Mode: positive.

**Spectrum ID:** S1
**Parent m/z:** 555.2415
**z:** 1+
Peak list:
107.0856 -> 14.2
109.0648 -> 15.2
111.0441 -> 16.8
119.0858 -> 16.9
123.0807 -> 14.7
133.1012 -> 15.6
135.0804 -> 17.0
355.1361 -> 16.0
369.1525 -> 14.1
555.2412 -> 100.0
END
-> Ion C25H40NaO12+, likely [M+Na]+ of C25H40O12; structure open. Likely class: Carboxylic acids and derivatives. This scan alone may not settle the call. Confidence 0.92. RT 565 s.
Assigned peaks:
m/z 555.2412 precursor
m/z 369.1525 C16H26NaO8+ (loss of C9H14O4)
m/z 355.1361 C15H24NaO8+
m/z 135.0804 C9H11O+
m/z 133.1012 C10H13+
m/z 123.0807 C8H11O+
m/z 119.0858 C9H11+
m/z 111.0441 C6H7O2+
m/z 109.0648 C7H9O+
m/z 107.0856 C8H11+

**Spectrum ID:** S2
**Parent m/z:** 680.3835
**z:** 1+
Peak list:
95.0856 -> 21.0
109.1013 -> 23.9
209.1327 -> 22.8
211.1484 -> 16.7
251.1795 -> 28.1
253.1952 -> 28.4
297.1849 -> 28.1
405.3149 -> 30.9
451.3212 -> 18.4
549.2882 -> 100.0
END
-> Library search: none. No confident formula. By mass alone: 109.1013 C8H13+, 95.0856 C7H11+. RT 566 s.

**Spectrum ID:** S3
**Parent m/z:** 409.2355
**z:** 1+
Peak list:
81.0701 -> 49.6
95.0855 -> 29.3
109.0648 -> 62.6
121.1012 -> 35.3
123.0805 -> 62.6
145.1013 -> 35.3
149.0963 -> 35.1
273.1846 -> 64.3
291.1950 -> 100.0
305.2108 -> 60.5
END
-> Best ion formula, uncertain: C24H34NaO4+. Confidence 0.54. RT 569 s.
Assigned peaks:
m/z 305.2108 C19H29O3+ (loss of C5H5NaO)
m/z 291.1950 C18H27O3+ (loss of C6H7NaO)
m/z 273.1846 C18H25O2+ (loss of C6H9NaO2)
m/z 149.0963 C10H13O+
m/z 145.1013 C11H13+
m/z 123.0805 C8H11O+
m/z 121.1012 C9H13+
m/z 109.0648 C7H9O+
m/z 95.0855 C7H11+
m/z 81.0701 C6H9+

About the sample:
Source given for the study: environmental samples
Acquired on: Q Exactive
Extract: solid-phase extraction (PPL)
Setting: coral reef, Moorea
Material: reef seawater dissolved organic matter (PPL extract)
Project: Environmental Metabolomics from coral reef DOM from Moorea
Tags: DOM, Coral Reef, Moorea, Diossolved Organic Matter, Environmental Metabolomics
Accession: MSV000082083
